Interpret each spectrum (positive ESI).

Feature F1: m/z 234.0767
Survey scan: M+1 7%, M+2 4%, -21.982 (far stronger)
1. [112.0734 13.5] = C4H11NNaO+ (C3H6O3S lost)
2. [125.1533 2.0]
3. [134.1317 1.8]
4. [137.9069 1.6]
5. [144.9929 100.0] = C3H6NaO3S+ (C4H11NO lost)
6. [155.0707 3.5]
7. [163.0039 2.7]
8. [173.0809 7.1]
9. [217.1083 5.3]
10. [219.7734 1.8]
11. [225.0587 2.0]
12. [234.0764 34.1] = precursor
Interpretation: Tentatively C[N+](C)(CCO)CCCS(=O)(=O)[O-] (C7H17NO4S, [M+Na]+). Class: Organic sulfonic acids and derivatives. (p = 0.59). tR 0.9 min. Collision energy 35.
Structure candidates for C7H17NO4S [M+Na]+, most likely first: C[N+](C)(CCO)CCCS(=O)(=O)[O-] 59%; not listed 41%

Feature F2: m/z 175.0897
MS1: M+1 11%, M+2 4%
1. [50.9883 4.0]
2. [88.0220 77.1] = C3H6NS+ (C4H9NO lost)
3. [99.0337 5.1]
4. [130.0322 100.0] = C5H8NOS+ (C2H7N lost)
5. [175.0906 9.1] = precursor
Interpretation: Ion C7H15N2OS+, likely [M+H]+ of C7H14N2OS; structure open. (p = 0.72). tR 0.9 min. Collision energy 35.

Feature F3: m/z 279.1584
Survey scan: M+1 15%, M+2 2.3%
1. [68.9608 2.2]
2. [149.0233 100.0] = C8H5O3+ (C8H18O lost)
3. [192.0824 2.5]
4. [195.0803 2.9]
5. [219.7516 2.4]
6. [223.0751 3.2]
Interpretation: Ion C16H23O4+, likely [M+H]+ of C16H22O4; structure open. Class: Benzene and substituted derivatives. (p = 0.70). tR 1.0 min. Collision energy 35.
Structure candidates for C16H22O4 [M+H]+, most likely first: Diisobutyl phthalate, CC(C)COC(=O)c1ccccc1C(=O)OCC(C)C 29%; Dibutyl phthalate, CCCCOC(=O)c1ccccc1C(=O)OCCCC 6%; MEHP, CCCCC(CC)COC(=O)c1ccccc1C(=O)O 3%; not listed 62%

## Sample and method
Source: Mus musculus
Instrument: Thermo Q Exactive Orbitrap
Material: fetal brain
Health: normal pregnancy (euglycemic)
Genotype: wild type dam
Treatment: 13C-glucose infusion of dam for 3 hours
Time: embryonic day 15
Sample: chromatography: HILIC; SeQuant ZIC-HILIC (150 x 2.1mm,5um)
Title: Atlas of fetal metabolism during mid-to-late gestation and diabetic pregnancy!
